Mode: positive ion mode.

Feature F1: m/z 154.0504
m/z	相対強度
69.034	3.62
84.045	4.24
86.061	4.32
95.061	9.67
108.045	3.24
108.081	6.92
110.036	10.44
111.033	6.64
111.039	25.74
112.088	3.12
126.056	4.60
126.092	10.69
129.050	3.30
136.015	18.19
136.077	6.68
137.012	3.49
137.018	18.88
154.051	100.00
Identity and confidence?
Precursor loses CO to 126.056, CH2O2 to 108.045. Low-mass fragments fit 126.056 C6H8NO2+, 110.036 C4H4N3O+, 108.045 C6H6NO+, 84.045 C4H6NO+, 69.034 C4H5O+. Often a marker: 84.045 (glutamate or glutamine fragment); isomers are possible. Formula: undetermined. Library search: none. Collision energy 40.

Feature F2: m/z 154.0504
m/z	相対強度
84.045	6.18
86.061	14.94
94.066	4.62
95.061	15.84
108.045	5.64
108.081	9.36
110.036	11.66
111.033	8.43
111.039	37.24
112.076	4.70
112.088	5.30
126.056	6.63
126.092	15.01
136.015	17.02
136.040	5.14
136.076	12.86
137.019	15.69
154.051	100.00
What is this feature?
Precursor loses H2O to 136.040, CO to 126.056, CH2O2 to 108.045. Low-mass fragments fit 126.056 C6H8NO2+, 110.036 C4H4N3O+, 108.045 C6H6NO+, 94.066 C6H8N+, 84.045 C4H6NO+. Often a marker: 84.045 (glutamate or glutamine fragment); isomers are possible. Formula: undetermined. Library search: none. Collision energy 40.

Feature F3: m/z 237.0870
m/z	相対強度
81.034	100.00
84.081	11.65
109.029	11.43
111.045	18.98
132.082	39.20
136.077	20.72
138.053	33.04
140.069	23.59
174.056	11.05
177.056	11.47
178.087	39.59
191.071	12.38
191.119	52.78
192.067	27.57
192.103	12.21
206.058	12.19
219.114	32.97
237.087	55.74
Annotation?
Precursor loses CH3NO to 192.067. Low-mass fragments fit 136.077 C8H10NO+, 132.082 C9H10N+, 111.045 C6H7O2+, 109.029 C6H5O2+, 84.081 C5H10N+, 81.034 C5H5O+. Often a marker: 136.077 (tyrosine immonium); isomers are possible. Formula: undetermined. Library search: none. Collision energy 30.

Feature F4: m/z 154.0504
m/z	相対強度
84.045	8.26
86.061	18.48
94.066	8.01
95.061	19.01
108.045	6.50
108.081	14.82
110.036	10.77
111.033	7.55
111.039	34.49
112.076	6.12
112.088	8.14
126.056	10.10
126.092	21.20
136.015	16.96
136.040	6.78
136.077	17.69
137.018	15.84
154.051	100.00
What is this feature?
Precursor loses H2O to 136.040, CO to 126.056, CH2O2 to 108.045. Low-mass fragments fit 126.056 C6H8NO2+, 110.036 C4H4N3O+, 108.045 C6H6NO+, 94.066 C6H8N+, 84.045 C4H6NO+. Often a marker: 84.045 (glutamate or glutamine fragment); isomers are possible. Formula: undetermined. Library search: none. Collision energy 40.

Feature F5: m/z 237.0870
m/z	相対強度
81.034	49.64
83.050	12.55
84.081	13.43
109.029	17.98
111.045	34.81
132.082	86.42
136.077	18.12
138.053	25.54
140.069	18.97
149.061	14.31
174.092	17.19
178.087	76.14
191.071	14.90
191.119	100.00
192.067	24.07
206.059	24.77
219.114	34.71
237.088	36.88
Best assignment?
Precursor loses CH3NO to 192.067. Low-mass fragments fit 136.077 C8H10NO+, 132.082 C9H10N+, 111.045 C6H7O2+, 109.029 C6H5O2+, 84.081 C5H10N+, 83.050 C5H7O+, 81.034 C5H5O+. Often a marker: 136.077 (tyrosine immonium); isomers are possible. Formula: undetermined. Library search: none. Collision energy 30.

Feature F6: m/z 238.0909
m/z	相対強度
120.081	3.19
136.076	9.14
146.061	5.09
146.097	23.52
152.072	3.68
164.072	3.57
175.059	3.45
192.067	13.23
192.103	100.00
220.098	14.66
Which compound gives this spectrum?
Low-mass fragments fit 146.097 C10H12N+, 136.076 C8H10NO+. Ranked ion formulas (unconfirmed): C12H16NO2S+ 0.26. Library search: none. Collision energy 30.

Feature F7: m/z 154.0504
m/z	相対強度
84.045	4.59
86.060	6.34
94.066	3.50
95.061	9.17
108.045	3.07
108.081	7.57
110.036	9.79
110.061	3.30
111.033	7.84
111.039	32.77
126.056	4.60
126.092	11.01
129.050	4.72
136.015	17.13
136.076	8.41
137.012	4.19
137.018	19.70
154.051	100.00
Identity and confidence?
Precursor loses CO to 126.056, CO2 to 110.061. Low-mass fragments fit 126.056 C6H8NO2+, 110.061 C6H8NO+, 110.036 C4H4N3O+, 108.045 C6H6NO+, 94.066 C6H8N+, 84.045 C4H6NO+. Formula: undetermined. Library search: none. Collision energy 40.

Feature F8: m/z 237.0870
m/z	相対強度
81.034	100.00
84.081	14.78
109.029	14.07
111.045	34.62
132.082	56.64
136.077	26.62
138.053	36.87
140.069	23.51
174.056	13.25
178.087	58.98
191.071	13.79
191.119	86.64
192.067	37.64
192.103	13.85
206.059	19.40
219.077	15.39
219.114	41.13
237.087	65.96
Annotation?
Precursor loses H2O to 219.077, CH3NO to 192.067. Low-mass fragments fit 136.077 C8H10NO+, 132.082 C9H10N+, 111.045 C6H7O2+, 109.029 C6H5O2+, 84.081 C5H10N+, 81.034 C5H5O+. Often a marker: 136.077 (tyrosine immonium); isomers are possible. Formula: undetermined. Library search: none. Collision energy 30.

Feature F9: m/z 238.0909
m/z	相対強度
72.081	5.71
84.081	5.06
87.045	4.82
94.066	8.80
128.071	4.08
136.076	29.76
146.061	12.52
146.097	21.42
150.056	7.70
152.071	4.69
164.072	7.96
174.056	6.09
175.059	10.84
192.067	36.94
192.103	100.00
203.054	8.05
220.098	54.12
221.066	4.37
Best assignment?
Low-mass fragments fit 146.097 C10H12N+, 136.076 C8H10NO+, 94.066 C6H8N+, 84.081 C5H10N+, 72.081 C4H10N+. Often a marker: 136.076 (tyrosine immonium); isomers are possible. Formula: undetermined. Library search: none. Collision energy 30.

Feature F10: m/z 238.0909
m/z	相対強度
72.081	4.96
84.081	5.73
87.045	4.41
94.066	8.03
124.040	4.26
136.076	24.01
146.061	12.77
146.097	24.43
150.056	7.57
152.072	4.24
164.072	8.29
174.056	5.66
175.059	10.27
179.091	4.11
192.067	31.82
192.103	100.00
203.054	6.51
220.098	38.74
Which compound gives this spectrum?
Low-mass fragments fit 146.097 C10H12N+, 136.076 C8H10NO+, 94.066 C6H8N+, 84.081 C5H10N+. Often a marker: 136.076 (tyrosine immonium); isomers are possible. Formula: undetermined. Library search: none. Collision energy 30.

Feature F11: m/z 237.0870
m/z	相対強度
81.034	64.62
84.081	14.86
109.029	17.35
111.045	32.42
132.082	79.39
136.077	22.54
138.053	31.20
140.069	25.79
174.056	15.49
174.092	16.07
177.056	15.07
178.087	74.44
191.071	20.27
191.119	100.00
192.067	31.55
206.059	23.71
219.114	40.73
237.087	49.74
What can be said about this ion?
Best ion formula, uncertain: C11H13N2O4+. The call may need more than this one scan. Confidence 0.51. Collision energy 30.
Possible structures for C11H12N2O4 [M+H]+ (probability): Formylkynurenine, NC(CC(=O)c1ccccc1NC=O)C(=O)O (0.10); something else (0.90)
Peak formulas, by exact mass: m/z 237.087 C11H13N2O4+ (precursor); m/z 192.067 C10H10NO3+ loss of CH3NO; m/z 178.087 C10H12NO2+ loss of CHNO2; m/z 177.056 C10H9O3+ loss of CH4N2O; m/z 174.056 C10H8NO2+ loss of CH5NO2; m/z 136.077 C8H10NO+; m/z 132.082 C9H10N+; m/z 111.045 C6H7O2+; m/z 109.029 C6H5O2+; m/z 84.081 C5H10N+; m/z 81.034 C5H5O+

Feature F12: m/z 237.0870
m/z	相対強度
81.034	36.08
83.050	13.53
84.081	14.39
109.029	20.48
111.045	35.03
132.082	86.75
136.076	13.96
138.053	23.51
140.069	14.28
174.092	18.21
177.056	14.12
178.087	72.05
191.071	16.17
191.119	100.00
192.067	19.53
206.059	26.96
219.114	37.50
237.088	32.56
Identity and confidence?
Precursor loses CH3NO to 192.067. Low-mass fragments fit 136.076 C8H10NO+, 132.082 C9H10N+, 111.045 C6H7O2+, 109.029 C6H5O2+, 84.081 C5H10N+, 83.050 C5H7O+, 81.034 C5H5O+. Formula: undetermined. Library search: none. Collision energy 30.

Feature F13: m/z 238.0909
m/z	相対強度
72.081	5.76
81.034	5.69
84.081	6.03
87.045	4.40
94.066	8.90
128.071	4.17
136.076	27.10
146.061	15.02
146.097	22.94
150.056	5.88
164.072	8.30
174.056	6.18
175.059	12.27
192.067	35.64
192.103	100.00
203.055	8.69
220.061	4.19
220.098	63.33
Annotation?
Low-mass fragments fit 146.097 C10H12N+, 136.076 C8H10NO+, 94.066 C6H8N+, 84.081 C5H10N+, 81.034 C5H5O+, 72.081 C4H10N+. Often a marker: 136.076 (tyrosine immonium); isomers are possible. Formula: undetermined. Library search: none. Collision energy 30.

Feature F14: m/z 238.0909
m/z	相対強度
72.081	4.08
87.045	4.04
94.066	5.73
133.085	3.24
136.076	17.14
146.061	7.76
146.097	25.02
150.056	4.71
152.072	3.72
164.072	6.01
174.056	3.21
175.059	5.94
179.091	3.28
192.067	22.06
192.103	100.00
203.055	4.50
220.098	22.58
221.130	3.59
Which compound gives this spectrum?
Low-mass fragments fit 146.097 C10H12N+, 136.076 C8H10NO+, 94.066 C6H8N+. Often a marker: 136.076 (tyrosine immonium); isomers are possible. Ranked ion formulas (unconfirmed): C12H16NO2S+ 0.26. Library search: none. Collision energy 30.

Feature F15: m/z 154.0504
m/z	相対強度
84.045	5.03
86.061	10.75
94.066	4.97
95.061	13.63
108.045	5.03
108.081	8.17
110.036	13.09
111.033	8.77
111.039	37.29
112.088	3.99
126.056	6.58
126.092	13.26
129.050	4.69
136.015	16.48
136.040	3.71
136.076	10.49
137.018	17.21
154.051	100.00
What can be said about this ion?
Precursor loses CO to 126.056, CH2O2 to 108.045. Low-mass fragments fit 126.056 C6H8NO2+, 110.036 C4H4N3O+, 108.045 C6H6NO+, 94.066 C6H8N+, 84.045 C4H6NO+. Formula: undetermined. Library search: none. Collision energy 40.

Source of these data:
Mass spectrometer: Thermo Orbitrap Exploris 480
Sample: extract: 50% methanol, C18 solid phase extraction; clinical group: ME/CFS patient; material: feces; chromatography: Reversed phase; CORTECS UPLC T3 (50 x 2.1mm, 1.6um); condition: MECFS; sample source: Fecal sample
Project: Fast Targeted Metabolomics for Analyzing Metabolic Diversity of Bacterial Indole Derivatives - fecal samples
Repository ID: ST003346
